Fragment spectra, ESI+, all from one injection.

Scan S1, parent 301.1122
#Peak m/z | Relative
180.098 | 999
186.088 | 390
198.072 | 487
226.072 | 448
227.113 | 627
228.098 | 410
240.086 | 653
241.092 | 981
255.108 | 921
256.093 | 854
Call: Tentative formulas, best first: C11H17N4O6+ 0.21. Mass differences fit C2H4O2 to 241.092. tR 2.9 min.

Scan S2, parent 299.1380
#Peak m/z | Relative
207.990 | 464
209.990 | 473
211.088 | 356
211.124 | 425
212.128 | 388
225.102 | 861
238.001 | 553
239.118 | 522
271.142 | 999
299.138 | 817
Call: Ion C17H19N2O3+, likely [M+H]+ of C17H18N2O3; structure open. tR 3.1 min.

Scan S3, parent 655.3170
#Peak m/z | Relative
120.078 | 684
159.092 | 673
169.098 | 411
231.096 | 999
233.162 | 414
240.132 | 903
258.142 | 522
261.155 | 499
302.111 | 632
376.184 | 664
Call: Tentative formulas, best first: C40H44N2NaO5+ 0.19. tR 3.1 min.

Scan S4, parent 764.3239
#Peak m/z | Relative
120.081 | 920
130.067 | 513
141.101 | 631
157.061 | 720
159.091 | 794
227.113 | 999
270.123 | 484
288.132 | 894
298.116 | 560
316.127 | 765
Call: By mass alone: 120.081 C8H10N+. Commonly read as 120.081 (phenylalanine immonium), though other structures fit. tR 3.1 min.

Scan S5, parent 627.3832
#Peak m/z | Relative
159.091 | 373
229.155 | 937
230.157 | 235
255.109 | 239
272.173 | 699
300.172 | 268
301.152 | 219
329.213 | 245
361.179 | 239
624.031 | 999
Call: Ion C33H51N6O6+, likely [M+H]+ of C33H50N6O6; structure open. A better scan would help confirm this. tR 3.1 min.
Peak formulas, by exact mass: 159.091 = C10H11N2+; 229.155 = C11H21N2O3+; 272.173 = C16H22N3O+; 300.172 = C22H22N+; 301.152 = C17H21N2O3+; 329.213 = C10H29N6O6+

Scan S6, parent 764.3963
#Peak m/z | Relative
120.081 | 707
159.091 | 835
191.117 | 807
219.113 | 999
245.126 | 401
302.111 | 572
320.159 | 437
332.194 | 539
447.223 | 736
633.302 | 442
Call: Ion C39H54N7O9+, likely [M+H]+ of C39H53N7O9; structure open. A better scan would help confirm this. tR 3.2 min.
Peak formulas, by exact mass: 120.081 = C8H10N+; 159.091 = C10H11N2+; 191.117 = C11H15N2O+; 219.113 = C12H15N2O2+; 332.194 = C18H26N3O3+

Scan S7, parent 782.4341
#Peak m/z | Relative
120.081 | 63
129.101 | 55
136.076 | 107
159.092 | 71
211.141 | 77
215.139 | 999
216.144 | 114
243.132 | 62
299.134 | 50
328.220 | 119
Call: By mass alone: 136.076 C8H10NO+, 120.081 C8H10N+. tR 3.2 min.

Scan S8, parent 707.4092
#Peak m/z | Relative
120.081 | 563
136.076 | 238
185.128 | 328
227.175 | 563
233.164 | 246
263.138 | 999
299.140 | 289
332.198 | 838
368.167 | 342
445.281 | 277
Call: By mass alone: 136.076 C8H10NO+, 120.081 C8H10N+. Commonly read as 136.076 (tyrosine immonium), 120.081 (phenylalanine immonium), though other structures fit. tR 3.2 min.

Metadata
Species: Homo sapiens
Acquired on: maXis
Preparation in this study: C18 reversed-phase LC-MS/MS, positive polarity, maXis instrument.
Clinical group: inflammatory bowel disease
Material: stool
Method: C18 LC-MS/MS, positive mode, maXis
Title: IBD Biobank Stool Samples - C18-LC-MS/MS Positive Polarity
